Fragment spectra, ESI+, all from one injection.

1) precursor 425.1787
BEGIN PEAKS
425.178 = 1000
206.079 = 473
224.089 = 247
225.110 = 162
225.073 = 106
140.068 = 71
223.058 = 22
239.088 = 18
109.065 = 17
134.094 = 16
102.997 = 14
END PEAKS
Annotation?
Likely formula C19H30O9 ([M+Na]+, ion C19H30NaO9+). This ion alone may not settle the call. Retention time: 0.7 min.
Peaks: 425.178 C19H30NaO9+ precursor | 225.110 C10H18NaO4+ | 225.073 C9H14NaO5+ | 223.058 C9H12NaO5+

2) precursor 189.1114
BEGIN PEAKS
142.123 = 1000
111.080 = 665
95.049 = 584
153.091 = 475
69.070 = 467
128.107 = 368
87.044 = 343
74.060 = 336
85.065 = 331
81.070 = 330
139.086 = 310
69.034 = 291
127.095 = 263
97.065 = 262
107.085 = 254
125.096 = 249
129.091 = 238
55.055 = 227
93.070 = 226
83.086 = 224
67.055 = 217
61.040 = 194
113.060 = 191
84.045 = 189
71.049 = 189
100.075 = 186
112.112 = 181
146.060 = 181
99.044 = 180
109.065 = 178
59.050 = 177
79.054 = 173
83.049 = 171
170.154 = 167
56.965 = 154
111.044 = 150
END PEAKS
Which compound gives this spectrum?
Mass differences fit 2 H2O to 153.091, C2H4O2 to 129.091. By mass alone: 113.060 C6H9O2+, 112.112 C7H14N+, 87.044 C4H7O2+, 83.086 C6H11+, 81.070 C6H9+, 69.070 C5H9+, 69.034 C4H5O+, 67.055 C5H7+, 59.050 C3H7O+, 55.055 C4H7+. Retention time: 0.6 min.

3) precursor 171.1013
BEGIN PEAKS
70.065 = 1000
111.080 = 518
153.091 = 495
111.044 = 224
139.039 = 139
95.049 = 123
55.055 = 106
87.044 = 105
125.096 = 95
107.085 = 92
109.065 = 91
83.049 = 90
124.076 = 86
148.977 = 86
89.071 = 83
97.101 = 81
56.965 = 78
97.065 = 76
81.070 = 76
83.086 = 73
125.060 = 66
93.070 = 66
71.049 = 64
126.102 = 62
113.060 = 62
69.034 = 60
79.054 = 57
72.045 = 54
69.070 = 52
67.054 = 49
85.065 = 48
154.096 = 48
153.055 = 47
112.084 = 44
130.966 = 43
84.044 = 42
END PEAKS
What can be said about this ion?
Mass differences fit H2O to 153.091, C2H4O2 to 111.080. By mass alone: 126.102 C6H12N3+, 107.085 C8H11+, 97.101 C7H13+, 93.070 C7H9+, 87.044 C4H7O2+, 83.086 C6H11+, 81.070 C6H9+, 79.054 C6H7+, 71.049 C4H7O+, 69.070 C5H9+, 69.034 C4H5O+, 55.055 C4H7+. Retention time: 0.7 min.

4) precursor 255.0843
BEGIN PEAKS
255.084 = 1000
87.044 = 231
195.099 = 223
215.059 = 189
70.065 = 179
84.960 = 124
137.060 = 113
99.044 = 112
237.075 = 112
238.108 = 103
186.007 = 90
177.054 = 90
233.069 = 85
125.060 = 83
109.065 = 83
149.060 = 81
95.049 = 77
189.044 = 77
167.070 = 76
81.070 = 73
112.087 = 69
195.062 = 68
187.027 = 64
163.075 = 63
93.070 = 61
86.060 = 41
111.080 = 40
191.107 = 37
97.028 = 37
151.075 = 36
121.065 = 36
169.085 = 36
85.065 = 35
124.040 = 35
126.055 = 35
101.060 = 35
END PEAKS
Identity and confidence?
Mass differences fit H2O to 237.075, C2H4O2 to 195.062. By mass alone: 126.055 C6H8NO2+, 125.060 C7H9O2+, 124.040 C6H6NO2+, 93.070 C7H9+, 87.044 C4H7O2+, 86.060 C4H8NO+, 81.070 C6H9+, 70.065 C4H8N+. Often a marker: 70.065 (proline immonium); isomers are possible. Retention time: 0.6 min.

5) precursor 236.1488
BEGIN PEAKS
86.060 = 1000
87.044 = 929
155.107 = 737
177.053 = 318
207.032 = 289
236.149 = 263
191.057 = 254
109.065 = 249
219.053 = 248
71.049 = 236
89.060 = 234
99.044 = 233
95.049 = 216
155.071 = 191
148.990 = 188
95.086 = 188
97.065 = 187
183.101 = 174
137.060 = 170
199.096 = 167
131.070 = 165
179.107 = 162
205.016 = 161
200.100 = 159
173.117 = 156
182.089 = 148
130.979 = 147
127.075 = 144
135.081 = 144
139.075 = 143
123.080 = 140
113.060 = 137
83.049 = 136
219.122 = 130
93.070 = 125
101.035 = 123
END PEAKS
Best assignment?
Tentative composition C10H22NO5+. Retention time: 0.6 min.
Peaks: 236.149 C10H22NO5+ precursor | 219.122 C10H19O5+ (loss of NH3) | 183.101 C10H15O3+ (loss of 2 H2O + NH3) | 173.117 C9H17O3+ (loss of CH5NO2) | 155.107 C9H15O2+ (loss of CH7NO3) | 155.071 C8H11O3+ (loss of C2H11NO2) | 139.075 C8H11O2+ (loss of C2H11NO3) | 137.060 C8H9O2+ (loss of C2H13NO3) | 131.070 C6H11O3+ | 127.075 C7H11O2+ | 113.060 C6H9O2+ | 109.065 C7H9O+ | 99.044 C5H7O2+ | 97.065 C6H9O+ | 95.086 C7H11+ | 95.049 C6H7O+ | 93.070 C7H9+ | 89.060 C4H9O2+ | 87.044 C4H7O2+ | 83.049 C5H7O+ | 71.049 C4H7O+

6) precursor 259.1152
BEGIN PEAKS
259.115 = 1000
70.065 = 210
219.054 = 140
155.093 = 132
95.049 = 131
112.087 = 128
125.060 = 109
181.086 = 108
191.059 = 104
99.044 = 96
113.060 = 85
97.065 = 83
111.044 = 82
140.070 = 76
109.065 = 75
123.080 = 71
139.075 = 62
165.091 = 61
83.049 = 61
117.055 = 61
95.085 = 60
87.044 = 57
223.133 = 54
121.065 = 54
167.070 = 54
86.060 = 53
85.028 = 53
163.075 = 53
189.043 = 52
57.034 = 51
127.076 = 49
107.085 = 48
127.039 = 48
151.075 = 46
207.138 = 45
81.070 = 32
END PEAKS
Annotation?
By mass alone: 117.055 C5H9O3+, 107.085 C8H11+, 95.085 C7H11+, 87.044 C4H7O2+, 86.060 C4H8NO+, 81.070 C6H9+, 70.065 C4H8N+, 57.034 C3H5O+. Often a marker: 70.065 (proline immonium); isomers are possible. Retention time: 0.6 min.

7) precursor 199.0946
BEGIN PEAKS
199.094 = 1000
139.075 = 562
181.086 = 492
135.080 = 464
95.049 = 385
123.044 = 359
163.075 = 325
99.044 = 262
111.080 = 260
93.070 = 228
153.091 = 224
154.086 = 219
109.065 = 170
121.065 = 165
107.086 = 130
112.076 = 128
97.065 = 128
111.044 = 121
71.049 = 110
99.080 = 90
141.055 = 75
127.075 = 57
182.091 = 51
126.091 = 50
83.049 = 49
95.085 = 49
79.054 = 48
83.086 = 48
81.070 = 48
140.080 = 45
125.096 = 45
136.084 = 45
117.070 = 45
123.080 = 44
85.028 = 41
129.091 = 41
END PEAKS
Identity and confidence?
By mass alone: 107.086 C8H11+, 95.085 C7H11+, 93.070 C7H9+, 85.028 C4H5O2+, 83.086 C6H11+, 81.070 C6H9+, 71.049 C4H7O+. Retention time: 0.6 min.

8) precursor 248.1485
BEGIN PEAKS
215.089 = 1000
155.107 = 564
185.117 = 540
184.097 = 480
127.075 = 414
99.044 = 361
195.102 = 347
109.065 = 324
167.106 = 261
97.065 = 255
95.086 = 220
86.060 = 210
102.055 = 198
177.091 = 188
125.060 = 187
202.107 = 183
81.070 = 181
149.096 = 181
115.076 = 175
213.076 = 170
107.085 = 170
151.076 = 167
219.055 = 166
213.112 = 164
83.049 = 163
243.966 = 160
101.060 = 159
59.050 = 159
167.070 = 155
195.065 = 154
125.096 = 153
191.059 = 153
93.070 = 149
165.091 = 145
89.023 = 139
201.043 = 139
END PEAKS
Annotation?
Ion formula C11H22NO5+; adduct and structure open. Retention time: 0.6 min.
Peaks: 213.112 C11H17O4+ (loss of H2O + NH3) | 202.107 C9H16NO4+ (loss of C2H6O) | 195.102 C11H15O3+ (loss of 2 H2O + NH3) | 185.117 C10H17O3+ (loss of CH5NO2) | 184.097 C9H14NO3+ (loss of C2H8O2) | 177.091 C11H13O2+ (loss of H9NO3) | 167.106 C10H15O2+ (loss of CH7NO3) | 167.070 C9H11O3+ (loss of C2H11NO2) | 165.091 C10H13O2+ (loss of CH9NO3) | 155.107 C9H15O2+ (loss of C2H7NO3) | 151.076 C9H11O2+ (loss of C2H11NO3) | 149.096 C10H13O+ (loss of CH9NO4) | 127.075 C7H11O2+ | 125.060 C7H9O2+ | 115.076 C6H11O2+ | 109.065 C7H9O+ | 107.085 C8H11+ | 101.060 C5H9O2+ | 99.044 C5H7O2+ | 97.065 C6H9O+ | 95.086 C7H11+ | 93.070 C7H9+ | 89.023 C3H5O3+ | 83.049 C5H7O+ | 81.070 C6H9+ | 59.050 C3H7O+

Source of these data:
Source: Homo sapiens
Acquired on: Q Exactive
Extract: ethanol-water (9:1)
Time: day 3
Method: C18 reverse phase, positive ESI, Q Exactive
Material: oral cavity swab
